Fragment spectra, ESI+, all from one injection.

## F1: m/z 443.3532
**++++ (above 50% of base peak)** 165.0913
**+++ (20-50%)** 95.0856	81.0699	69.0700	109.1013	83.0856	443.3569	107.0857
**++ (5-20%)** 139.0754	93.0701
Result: Small ions: 109.1013 C8H13+, 107.0857 C8H11+, 95.0856 C7H11+, 93.0701 C7H9+, 83.0856 C6H11+, 81.0699 C6H9+, 69.0700 C5H9+. tR 8.8 min.

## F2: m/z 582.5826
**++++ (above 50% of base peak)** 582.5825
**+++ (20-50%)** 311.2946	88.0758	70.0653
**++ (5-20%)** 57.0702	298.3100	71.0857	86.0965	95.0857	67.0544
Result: Best ion formula, uncertain: C37H76NO3+. Estimated probability 0.64. tR 8.8 min.
Assigned peaks: 582.5825 C37H76NO3+ precursor; 311.2946 C20H39O2+; 298.3100 C19H40NO+; 95.0857 C7H11+; 71.0857 C5H11+; 67.0544 C5H7+; 57.0702 C4H9+

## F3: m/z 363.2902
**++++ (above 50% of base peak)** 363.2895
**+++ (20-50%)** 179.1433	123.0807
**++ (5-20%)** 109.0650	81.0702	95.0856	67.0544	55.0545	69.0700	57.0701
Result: Tentatively methyl 11-(3,4-dimethyl-5-pentylfuran-2-yl)undec-10-enoate, CCCCCc1oc(C=CCCCCCCCCC(=O)OC)c(C)c1C or a related isomer (C23H38O3, [M+H]+). Likely class: Fatty Acyls. Estimated probability 0.57. tR 8.8 min.
Possible structures for C23H38O3 [M+H]+ (probability): methyl 11-(3,4-dimethyl-5-pentylfuran-2-yl)undec-10-enoate, CCCCCc1oc(C=CCCCCCCCCC(=O)OC)c(C)c1C (57%); other (43%)
Assigned peaks: 363.2895 C23H39O3+ precursor; 179.1433 C12H19O+ (loss of C11H20O2); 123.0807 C8H11O+; 109.0650 C7H9O+; 95.0856 C7H11+; 81.0702 C6H9+; 69.0700 C5H9+; 67.0544 C5H7+; 57.0701 C4H9+; 55.0545 C4H7+

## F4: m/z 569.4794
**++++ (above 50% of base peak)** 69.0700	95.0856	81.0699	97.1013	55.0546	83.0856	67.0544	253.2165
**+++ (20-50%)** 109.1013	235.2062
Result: Small ions: 109.1013 C8H13+, 97.1013 C7H13+, 95.0856 C7H11+, 83.0856 C6H11+, 81.0699 C6H9+, 69.0700 C5H9+, 67.0544 C5H7+, 55.0546 C4H7+. tR 8.9 min.

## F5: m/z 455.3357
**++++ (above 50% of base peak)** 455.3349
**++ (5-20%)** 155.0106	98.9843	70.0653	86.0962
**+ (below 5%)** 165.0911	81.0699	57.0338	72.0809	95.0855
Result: Small ions: 95.0855 C7H11+, 86.0962 C5H12N+, 81.0699 C6H9+, 72.0809 C4H10N+, 70.0653 C4H8N+, 57.0338 C3H5O+. tR 8.9 min.

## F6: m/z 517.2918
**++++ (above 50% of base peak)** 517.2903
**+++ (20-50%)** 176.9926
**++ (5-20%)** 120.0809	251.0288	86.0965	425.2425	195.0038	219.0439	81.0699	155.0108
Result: Small ions: 120.0809 C8H10N+, 86.0965 C5H12N+, 81.0699 C6H9+. tR 8.9 min.

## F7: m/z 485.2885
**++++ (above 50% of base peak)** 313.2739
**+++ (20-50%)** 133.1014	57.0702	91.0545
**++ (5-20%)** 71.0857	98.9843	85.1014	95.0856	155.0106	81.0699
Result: Tentatively the lipid LPG 16:0 (C22H45O9P, [M+H]+). Estimated probability 0.65. tR 8.9 min.
Assigned peaks: 313.2739 C19H37O3+ (loss of C3H9O6P); 155.0106 C3H8O5P+; 133.1014 C10H13+; 98.9843 H4O4P+; 95.0856 C7H11+; 91.0545 C7H7+; 85.1014 C6H13+; 81.0699 C6H9+; 71.0857 C5H11+; 57.0702 C4H9+

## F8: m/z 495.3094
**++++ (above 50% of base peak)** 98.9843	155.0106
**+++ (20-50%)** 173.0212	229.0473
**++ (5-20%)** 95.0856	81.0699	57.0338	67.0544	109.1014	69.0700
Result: Ion C24H48O8P+, likely [M+H]+ of C24H47O8P; structure open. Likely class: Glycerophospholipids. Estimated probability 0.99. tR 8.9 min.
Assigned peaks: 229.0473 C6H14O7P+; 173.0212 C3H10O6P+; 155.0106 C3H8O5P+; 109.1014 C8H13+; 98.9843 H4O4P+; 95.0856 C7H11+; 81.0699 C6H9+; 69.0700 C5H9+; 67.0544 C5H7+; 57.0338 C3H5O+

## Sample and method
Organism or sample type: Mus musculus
Mass spectrometer: Q Exactive
Study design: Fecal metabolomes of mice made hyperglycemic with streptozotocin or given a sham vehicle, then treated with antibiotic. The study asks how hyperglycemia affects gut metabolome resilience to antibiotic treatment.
This injection: method: Q Exactive; strain: C57BL/6J; material: feces
Data set: Hyperglycemic Gut Antibiotic Resilience
Tags: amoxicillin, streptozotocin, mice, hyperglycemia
